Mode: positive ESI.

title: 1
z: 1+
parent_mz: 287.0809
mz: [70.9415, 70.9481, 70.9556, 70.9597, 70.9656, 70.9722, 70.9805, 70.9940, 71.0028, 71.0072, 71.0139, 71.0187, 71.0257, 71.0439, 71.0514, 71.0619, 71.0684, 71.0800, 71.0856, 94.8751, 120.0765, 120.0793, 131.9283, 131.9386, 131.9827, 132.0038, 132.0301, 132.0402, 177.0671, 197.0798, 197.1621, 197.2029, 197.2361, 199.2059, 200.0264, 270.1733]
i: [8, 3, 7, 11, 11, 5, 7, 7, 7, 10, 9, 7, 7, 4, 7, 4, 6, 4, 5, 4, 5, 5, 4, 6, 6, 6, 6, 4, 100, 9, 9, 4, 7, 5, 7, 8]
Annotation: Best ion formula, uncertain: C9H21O6P2+. A better scan would help confirm this. Estimated probability 0.72. It comes off at 0.1 min.
Candidates for C9H20O6P2 [M+H]+, with the chance of each: CCC1(COP(C)(=O)OC)COP(C)(=O)OC1 0.24; not listed 0.76

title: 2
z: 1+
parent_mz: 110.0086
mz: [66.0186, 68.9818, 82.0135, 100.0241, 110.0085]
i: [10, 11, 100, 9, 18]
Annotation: Reads as magnesium adduct ion (MgC3H4NO2+). Estimated probability 0.71. It comes off at 0.8 min.

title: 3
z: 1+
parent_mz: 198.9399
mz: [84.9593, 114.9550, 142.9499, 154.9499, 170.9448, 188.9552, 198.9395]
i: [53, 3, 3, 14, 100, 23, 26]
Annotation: Reads as inorganic or metal-containing ion. Estimated probability 0.80. It comes off at 0.8 min.

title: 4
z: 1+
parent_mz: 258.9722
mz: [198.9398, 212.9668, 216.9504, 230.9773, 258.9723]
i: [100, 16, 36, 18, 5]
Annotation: Reads as inorganic or metal-containing ion. Estimated probability 0.80. It comes off at 0.8 min.

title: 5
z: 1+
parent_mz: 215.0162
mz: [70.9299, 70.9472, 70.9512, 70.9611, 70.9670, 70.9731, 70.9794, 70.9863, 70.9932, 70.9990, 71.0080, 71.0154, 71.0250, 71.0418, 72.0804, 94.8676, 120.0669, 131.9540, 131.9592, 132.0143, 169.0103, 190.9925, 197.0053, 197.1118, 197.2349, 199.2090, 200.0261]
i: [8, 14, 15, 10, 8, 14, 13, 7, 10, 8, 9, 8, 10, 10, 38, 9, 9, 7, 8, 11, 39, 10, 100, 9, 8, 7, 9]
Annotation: Precursor loses H2O to 197.0053, CH2O2 to 169.0103. Peaks explained: 197.0053 C6H6NaO6+, 169.0103 C5H6NaO5+, 70.9731 NaO3+. [M+Na]+ of C6H8O7; best candidate, uncertain: Citric acid, O=C(O)CC(O)(CC(=O)O)C(=O)O. Class: Carboxylic acids and derivatives. Estimated probability 0.57. It comes off at 1.1 min.
Candidates for C6H8O7 [M+Na]+, with the chance of each: Citric acid, O=C(O)CC(O)(CC(=O)O)C(=O)O 0.57; not listed 0.43

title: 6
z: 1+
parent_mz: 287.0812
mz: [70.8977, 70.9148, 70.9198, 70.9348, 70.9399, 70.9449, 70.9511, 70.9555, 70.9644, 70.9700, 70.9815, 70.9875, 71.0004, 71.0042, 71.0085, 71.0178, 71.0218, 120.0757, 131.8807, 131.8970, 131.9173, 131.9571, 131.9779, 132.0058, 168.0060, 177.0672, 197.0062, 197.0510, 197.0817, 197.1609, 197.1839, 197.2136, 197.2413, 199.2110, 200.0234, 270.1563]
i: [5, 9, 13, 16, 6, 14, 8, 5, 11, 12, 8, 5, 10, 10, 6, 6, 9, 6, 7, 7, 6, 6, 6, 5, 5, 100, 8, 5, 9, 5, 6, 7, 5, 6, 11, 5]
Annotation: Best ion formula, uncertain: C9H21O6P2+. A better scan would help confirm this. Estimated probability 0.65. It comes off at 1.3 min.
Candidates for C9H20O6P2 [M+H]+, with the chance of each: CCC1(COP(C)(=O)OC)COP(C)(=O)OC1 0.29; not listed 0.71

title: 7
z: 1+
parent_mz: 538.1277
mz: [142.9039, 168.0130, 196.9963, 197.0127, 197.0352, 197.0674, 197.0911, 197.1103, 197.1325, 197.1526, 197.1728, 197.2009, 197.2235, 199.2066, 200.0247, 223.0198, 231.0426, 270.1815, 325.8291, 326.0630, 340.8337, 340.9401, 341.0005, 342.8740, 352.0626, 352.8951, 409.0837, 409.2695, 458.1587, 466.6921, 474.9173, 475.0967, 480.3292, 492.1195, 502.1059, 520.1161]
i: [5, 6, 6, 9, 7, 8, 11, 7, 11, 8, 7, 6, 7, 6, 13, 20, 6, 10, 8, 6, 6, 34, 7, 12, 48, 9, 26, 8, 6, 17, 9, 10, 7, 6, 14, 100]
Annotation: Precursor loses H2O to 520.1161, 2 H2O to 502.1059, C5H7NO3 to 409.0837. Formula: undetermined. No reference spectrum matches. It comes off at 1.4 min.

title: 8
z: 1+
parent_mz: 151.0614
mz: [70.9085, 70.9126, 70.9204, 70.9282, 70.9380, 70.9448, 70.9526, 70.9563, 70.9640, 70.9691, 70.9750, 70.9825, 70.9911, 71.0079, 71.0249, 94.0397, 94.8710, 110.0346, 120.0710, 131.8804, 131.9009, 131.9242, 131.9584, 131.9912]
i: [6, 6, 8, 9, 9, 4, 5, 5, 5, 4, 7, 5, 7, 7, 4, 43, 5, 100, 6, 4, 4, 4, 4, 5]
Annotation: The ion is C6H7N4O+. A better scan would help confirm this. Estimated probability 0.90. It comes off at 1.8 min.

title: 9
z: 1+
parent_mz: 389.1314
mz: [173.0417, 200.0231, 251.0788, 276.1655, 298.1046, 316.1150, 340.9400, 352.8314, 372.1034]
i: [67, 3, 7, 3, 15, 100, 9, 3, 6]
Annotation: [M+Na]+ of C17H22N2O7; best candidate, uncertain: Tryptophan 2-C-mannoside, NC(Cc1c(C2OC(CO)C(O)C(O)C2O)[nH]c2ccccc12)C(=O)O. This ion alone may not settle the call. Estimated probability 0.54. It comes off at 1.9 min.

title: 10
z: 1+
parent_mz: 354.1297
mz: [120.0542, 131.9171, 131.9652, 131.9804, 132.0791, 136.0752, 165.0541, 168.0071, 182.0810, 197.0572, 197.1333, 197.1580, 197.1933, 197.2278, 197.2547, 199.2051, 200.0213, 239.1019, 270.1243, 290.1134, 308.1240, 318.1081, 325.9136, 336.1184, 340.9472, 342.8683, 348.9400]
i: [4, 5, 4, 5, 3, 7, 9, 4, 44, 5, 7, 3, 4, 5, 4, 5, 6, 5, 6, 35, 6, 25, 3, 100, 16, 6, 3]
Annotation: Precursor loses H2O to 336.1184, 2 H2O to 318.1081, CH2O2 + H2O to 290.1134. [M+H]+ of C15H19N3O7; a weak lead is Asp-Gly-Tyr, NC(CC(=O)O)C(=O)NCC(=O)NC(Cc1ccc(O)cc1)C(=O)O or something close to it. Estimated probability 0.57. It comes off at 2.1 min.
Candidates for C15H19N3O7 [M+H]+, with the chance of each: Asp-Gly-Tyr, NC(CC(=O)O)C(=O)NCC(=O)NC(Cc1ccc(O)cc1)C(=O)O 0.57; not listed 0.43

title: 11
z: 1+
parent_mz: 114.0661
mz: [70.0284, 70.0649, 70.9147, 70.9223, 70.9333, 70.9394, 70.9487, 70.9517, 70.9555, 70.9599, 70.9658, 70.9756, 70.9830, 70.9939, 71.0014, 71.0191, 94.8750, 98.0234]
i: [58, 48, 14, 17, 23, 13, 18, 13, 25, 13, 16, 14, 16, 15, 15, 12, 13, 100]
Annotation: The ion is C4H8N3O+. A better scan would help confirm this. Much of the strong signal is not assigned to this ion. It comes off at 2.7 min.

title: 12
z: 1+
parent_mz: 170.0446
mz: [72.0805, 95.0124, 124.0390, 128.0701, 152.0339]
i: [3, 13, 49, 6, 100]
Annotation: Precursor loses H2O to 152.0339, CH2O2 to 124.0390, C2H5NO2 to 95.0124. Likely formula C7H7NO4 ([M+H]+, ion C7H8NO4+). A better scan would help confirm this. Estimated probability 0.91. It comes off at 2.8 min.
Candidates for C7H7NO4 [M+H]+, with the chance of each: N-(2-furoyl)glycine, O=C(O)CNC(=O)c1ccco1 0.21; 3,5-Dihydroxyanthranilic acid, Nc1c(O)cc(O)cc1C(=O)O 0.04; not listed 0.75

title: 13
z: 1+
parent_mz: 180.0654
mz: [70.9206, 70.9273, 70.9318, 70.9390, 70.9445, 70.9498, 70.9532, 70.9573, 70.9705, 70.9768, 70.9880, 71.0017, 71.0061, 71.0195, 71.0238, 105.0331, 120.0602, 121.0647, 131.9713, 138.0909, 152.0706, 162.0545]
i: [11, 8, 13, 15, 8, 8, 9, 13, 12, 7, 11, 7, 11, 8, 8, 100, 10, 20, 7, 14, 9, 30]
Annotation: Precursor loses H2O to 162.0545, C2H5NO2 to 105.0331. Peaks explained: 162.0545 C9H8NO2+, 152.0706 C8H10NO2+, 121.0647 C8H9O+, 105.0331 C7H5O+. [M+H]+ of C9H9NO3; best candidate, uncertain: Hippuric acid, O=C(O)CNC(=O)c1ccccc1. Class: Benzene and substituted derivatives. Estimated probability 0.60. It comes off at 3.5 min.
Candidates for C9H9NO3 [M+H]+, with the chance of each: Hippuric acid, O=C(O)CNC(=O)c1ccccc1 0.60; not listed 0.40

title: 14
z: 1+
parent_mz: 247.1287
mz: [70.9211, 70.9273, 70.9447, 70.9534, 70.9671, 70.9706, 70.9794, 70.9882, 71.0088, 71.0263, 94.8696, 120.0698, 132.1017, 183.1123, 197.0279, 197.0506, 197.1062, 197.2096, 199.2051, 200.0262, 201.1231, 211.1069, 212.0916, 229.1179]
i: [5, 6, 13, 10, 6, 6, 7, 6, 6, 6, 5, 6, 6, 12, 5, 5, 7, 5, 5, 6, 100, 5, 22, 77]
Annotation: Precursor loses H2O to 229.1179, H2O + NH3 to 212.0916, CH2O2 to 201.1231, CH2O2 + H2O to 183.1123. Fragments: 229.1179 C10H17N2O4+, 212.0916 C10H14NO4+, 211.1069 C10H15N2O3+, 201.1231 C9H17N2O3+, 183.1123 C9H15N2O2+, 132.1017 C6H14NO2+. Likely formula C10H18N2O5 ([M+H]+, ion C10H19N2O5+). Class: Carboxylic acids and derivatives. Estimated probability 0.77. It comes off at 3.5 min.

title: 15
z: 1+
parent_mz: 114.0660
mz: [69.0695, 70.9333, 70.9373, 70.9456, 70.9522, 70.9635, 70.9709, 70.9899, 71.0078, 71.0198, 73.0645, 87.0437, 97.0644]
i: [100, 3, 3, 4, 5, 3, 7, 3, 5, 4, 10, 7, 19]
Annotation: Likely formula C4H7N3O ([M+H]+, ion C4H8N3O+). Much of the strong signal is not assigned to this ion. It comes off at 3.5 min.

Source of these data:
Sample origin: Homo sapiens
Acquired on: LTQ Orbitrap
Sample: treatment: blueberry (Vaccinium corymbosum) supplement; material: urine; method: positive ionization, DDA, LTQ Orbitrap; time: 24 h
Data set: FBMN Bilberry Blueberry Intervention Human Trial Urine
